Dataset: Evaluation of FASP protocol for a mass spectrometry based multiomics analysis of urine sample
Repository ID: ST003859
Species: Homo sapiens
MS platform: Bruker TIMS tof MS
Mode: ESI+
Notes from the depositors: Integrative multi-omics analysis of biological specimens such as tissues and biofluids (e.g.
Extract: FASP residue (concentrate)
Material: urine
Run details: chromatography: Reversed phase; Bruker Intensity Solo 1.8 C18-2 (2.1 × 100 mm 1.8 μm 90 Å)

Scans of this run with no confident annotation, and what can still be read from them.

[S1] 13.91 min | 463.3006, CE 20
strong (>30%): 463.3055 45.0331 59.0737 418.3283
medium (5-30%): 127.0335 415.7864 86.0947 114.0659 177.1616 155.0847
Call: By mass alone: 155.0847 C12H11+, 114.0659 C4H8N3O+, 45.0331 C2H5O+.

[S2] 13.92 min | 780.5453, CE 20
strong (>30%): 184.0722
medium (5-30%): 146.9827 [C4H4O4P+] 780.5462 [precursor] 137.1338 575.4977 [C35H68NaO4+] 599.5118 175.1487 270.9867 625.5581 668.0337
Call: Ion formula C42H80NNaO8P+; adduct and structure open. Likely class: Glycerophospholipids. A better scan would help confirm this. Estimated probability 0.95.

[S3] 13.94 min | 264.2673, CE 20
strong (>30%): 43.0550 [C3H7+] 264.2686 [precursor]
medium (5-30%): 96.1507 249.8257
Call: Best ion formula, uncertain: C18H34N+. Another ion of the same compound would help confirm this. Estimated probability 0.77.

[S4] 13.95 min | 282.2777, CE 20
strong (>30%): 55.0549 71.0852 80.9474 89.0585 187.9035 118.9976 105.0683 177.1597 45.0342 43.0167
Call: Best ion formula, uncertain: C18H36NO+. Possibly formed in the source.

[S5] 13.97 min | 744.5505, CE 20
strong (>30%): 184.0720 [C5H15NO4P+]
medium (5-30%): 744.5490 [precursor] 185.0742 96.0458 308.2924 162.0797 465.2356 572.8919 706.5276 166.0618 [C5H13NO3P+]
Call: Best ion formula, uncertain: C41H79NO8P+. Likely class: Glycerophospholipids. Estimated probability 0.90.

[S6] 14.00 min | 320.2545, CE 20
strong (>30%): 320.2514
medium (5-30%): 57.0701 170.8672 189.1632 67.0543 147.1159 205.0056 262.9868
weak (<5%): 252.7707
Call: By mass alone: 67.0543 C5H7+, 57.0701 C4H9+.

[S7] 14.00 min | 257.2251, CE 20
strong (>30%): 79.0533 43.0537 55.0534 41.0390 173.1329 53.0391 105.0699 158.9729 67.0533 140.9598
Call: Formula candidates: C19H29+ 0.74. Under C19H29+: main product ions: 105.0699 C8H9+, 79.0533 C6H7+, 67.0533 C5H7+, 55.0534 C4H7+, 53.0391 C4H5+, 43.0537 C3H7+, 41.0390 C3H5+.

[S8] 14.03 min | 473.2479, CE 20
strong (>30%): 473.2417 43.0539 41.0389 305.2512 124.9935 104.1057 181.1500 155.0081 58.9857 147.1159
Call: By mass alone: 147.1159 C11H15+, 43.0539 C3H7+, 41.0389 C3H5+.

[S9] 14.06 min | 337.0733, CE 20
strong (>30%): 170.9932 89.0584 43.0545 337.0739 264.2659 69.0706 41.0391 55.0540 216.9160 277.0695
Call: By mass alone: 55.0540 C4H7+, 43.0545 C3H7+.

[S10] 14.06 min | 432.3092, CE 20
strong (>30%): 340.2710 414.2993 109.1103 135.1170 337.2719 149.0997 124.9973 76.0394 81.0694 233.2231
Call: Mass differences fit H2O to 414.2993. By mass alone: 81.0694 C6H9+, 76.0394 C2H6NO2+.

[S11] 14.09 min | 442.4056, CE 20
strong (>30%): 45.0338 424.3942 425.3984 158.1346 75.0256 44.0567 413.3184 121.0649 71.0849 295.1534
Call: Mass differences fit H2O to 424.3942. By mass alone: 121.0649 C8H9O+, 71.0849 C5H11+, 45.0338 C2H5O+.

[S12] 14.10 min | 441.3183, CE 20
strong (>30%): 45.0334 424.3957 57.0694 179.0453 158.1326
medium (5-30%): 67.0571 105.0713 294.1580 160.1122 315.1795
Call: By mass alone: 57.0694 C4H9+, 45.0334 C2H5O+.

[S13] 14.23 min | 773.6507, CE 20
strong (>30%): 184.0724 [C5H15NO4P+]
medium (5-30%): 756.5491 773.6453 [precursor] 111.1153 464.3840 [C25H55NO4P+] 590.5223 771.5607 185.0746 327.1190 760.4647
Call: Probably SM 39:1;O2, C44H89N2O6P, as [M+H]+. Estimated probability 0.82. The spectrum may be mixed.

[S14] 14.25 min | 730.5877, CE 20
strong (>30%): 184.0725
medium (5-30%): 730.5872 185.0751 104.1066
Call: [M+H]+ of SM 36:2;O2, C41H81N2O6P. The selected precursor is its M+1 isotope peak. Estimated probability 0.93.

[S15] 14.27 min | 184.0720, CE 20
strong (>30%): 71.0730 56.9421 53.0382 [C4H5+] 70.0643 [C4H8N+]
medium (5-30%): 63.9702 179.0706
Call: Ion formula C5H15NO4P+; adduct and structure open. A better scan would help confirm this. Estimated probability 0.98.

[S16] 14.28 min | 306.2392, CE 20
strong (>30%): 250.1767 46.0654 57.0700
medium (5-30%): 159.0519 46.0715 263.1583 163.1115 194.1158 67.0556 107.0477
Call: Mass differences fit C4H8 to 250.1767. By mass alone: 57.0700 C4H9+, 46.0654 C2H8N+.

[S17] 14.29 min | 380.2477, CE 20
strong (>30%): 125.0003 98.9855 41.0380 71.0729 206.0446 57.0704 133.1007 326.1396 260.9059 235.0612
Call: By mass alone: 133.1007 C10H13+, 41.0380 C3H5+.

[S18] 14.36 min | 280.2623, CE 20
strong (>30%): 55.0539 [C4H7+] 42.0429 67.0547 [C5H7+] 45.0333 [C2H5O+] 58.0635 44.0128 [CH2NO+] 149.0228 57.0699 [C4H9+] 86.0611 137.1309
Call: Best ion formula, uncertain: C18H34NO+. Estimated probability 0.69.

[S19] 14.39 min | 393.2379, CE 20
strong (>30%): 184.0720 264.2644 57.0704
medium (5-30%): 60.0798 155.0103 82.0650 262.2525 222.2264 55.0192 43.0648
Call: By mass alone: 82.0650 C5H8N+.

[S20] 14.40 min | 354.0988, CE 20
strong (>30%): 274.1421 [C16H20NO3+ (SO3 lost)] 189.0537 [C11H9O3+]
medium (5-30%): 115.0532 [C9H7+] 147.0438 [C9H7O2+] 275.1459 354.1006 [precursor] 133.0630 143.0494 [C10H7O+] 41.0382 [C3H5+] 57.0686
Call: C16H20NO6S+; most likely C16H19NO6S as [M+H]+. No structure assigned. Estimated probability 0.90.

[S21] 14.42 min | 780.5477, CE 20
strong (>30%): 184.0725 [C5H15NO4P+]
medium (5-30%): 780.5438 [precursor] 146.9807 465.2371 [C25H38O6P+] 576.5018 71.0837
weak (<5%): 95.0857 [C7H11+] 250.9622 575.5031 [C37H67O4+] 721.4759 [C41H70O8P+ (C3H9N lost)]
Call: Probably PC 36:5, C44H78NO8P, as [M+H]+. Estimated probability 0.74.

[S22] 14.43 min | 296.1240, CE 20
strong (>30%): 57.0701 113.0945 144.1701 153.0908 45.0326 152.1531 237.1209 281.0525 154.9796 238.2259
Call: By mass alone: 153.0908 C9H13O2+, 57.0701 C4H9+.

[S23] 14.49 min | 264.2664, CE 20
strong (>30%): 43.0535 [C3H7+]
medium (5-30%): 76.4457 147.9350 176.7896 195.6339 210.2753
Call: Ion formula C18H34N+; adduct and structure open. Possibly formed in the source. Estimated probability 0.96.

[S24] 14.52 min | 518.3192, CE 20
strong (>30%): 518.3173 [precursor] 460.2469 44.0492 [C2H6N+] 109.1000 [C8H13+] 144.0649 [C6H10NO3+]
medium (5-30%): 43.0545 [C3H7+] 219.1713 [C13H24NaO+] 457.0707 498.7843 299.3133
Call: Best ion formula, uncertain: C24H50NNaO7P+. Estimated probability 0.65.

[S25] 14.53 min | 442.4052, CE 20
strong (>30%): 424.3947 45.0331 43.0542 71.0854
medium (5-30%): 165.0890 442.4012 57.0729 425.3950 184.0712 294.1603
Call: Mass differences fit H2O to 424.3947. By mass alone: 71.0854 C5H11+, 45.0331 C2H5O+, 43.0542 C3H7+. Formula candidates: C27H56NOS+ 0.13.

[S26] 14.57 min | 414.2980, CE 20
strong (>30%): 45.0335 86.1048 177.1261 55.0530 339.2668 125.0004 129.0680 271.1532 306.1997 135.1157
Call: Mass differences fit C2H5NO2 to 339.2668. By mass alone: 135.1157 C10H15+, 45.0335 C2H5O+.

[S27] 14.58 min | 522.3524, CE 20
strong (>30%): 184.0710
medium (5-30%): 339.2885 [C21H39O3+] 522.3515 [precursor] 44.0487 [C2H6N+] 41.0390 [C3H5+] 124.9991 [C2H6O4P+] 364.3192 [C23H42NO2+] 153.1263 [C10H17O+] 367.2835 [C22H39O4+] 478.3271 [C24H49NO6P+ (C2H4O lost)]
Call: Ion formula C26H53NO7P+; adduct and structure open. Likely class: Glycerophospholipids. Estimated probability 0.96.

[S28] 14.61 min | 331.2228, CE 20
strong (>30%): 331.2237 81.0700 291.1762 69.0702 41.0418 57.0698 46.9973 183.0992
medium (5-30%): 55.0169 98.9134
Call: By mass alone: 81.0700 C6H9+, 69.0702 C5H9+, 57.0698 C4H9+.

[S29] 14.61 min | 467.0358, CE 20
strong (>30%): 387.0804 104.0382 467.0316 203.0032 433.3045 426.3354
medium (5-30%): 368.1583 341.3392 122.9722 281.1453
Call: Mass differences fit SO3 to 387.0804.

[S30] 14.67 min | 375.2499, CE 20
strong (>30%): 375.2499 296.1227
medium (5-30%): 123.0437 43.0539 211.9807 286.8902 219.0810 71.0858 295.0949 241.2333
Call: By mass alone: 123.0437 C7H7O2+, 71.0858 C5H11+, 43.0539 C3H7+.

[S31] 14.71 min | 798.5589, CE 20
strong (>30%): 184.0723 [C5H15NO4P+]
medium (5-30%): 185.0761 780.5517 [C44H79NO8P+ (H2O lost)] 796.5452 124.9961 781.5564 71.0850 [C5H11+] 782.5586 570.5169 661.3198
Call: Best ion formula, uncertain: C44H81NO9P+. Estimated probability 0.57.

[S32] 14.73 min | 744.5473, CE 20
strong (>30%): 184.0722 [C5H15NO4P+]
medium (5-30%): 744.5463 [precursor] 185.0775 104.1071 [C5H14NO+] 146.9804 144.0625 200.0551 [C8H10NO5+] 339.2889 [C21H39O3+] 605.5510 86.0948
Call: C41H79NO8P+; most likely C41H78NO8P as [M+H]+. No structure assigned. Likely class: Glycerophospholipids. A better scan would help confirm this. Estimated probability 0.91.

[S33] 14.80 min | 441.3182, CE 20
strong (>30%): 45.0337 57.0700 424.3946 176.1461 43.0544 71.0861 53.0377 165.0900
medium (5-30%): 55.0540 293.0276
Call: By mass alone: 57.0700 C4H9+, 55.0540 C4H7+, 45.0337 C2H5O+, 43.0544 C3H7+.

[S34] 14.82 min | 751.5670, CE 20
strong (>30%): 751.5665 [precursor] 568.4996 569.5043 86.0964 [C5H12N+] 697.5165 146.9791 202.9720 353.2183 570.5131 307.1518
Call: Probably SM 36:2;O2, C41H81N2O6P, as [M+Na]+. Another ion of the same compound would help confirm this. Estimated probability 0.89.
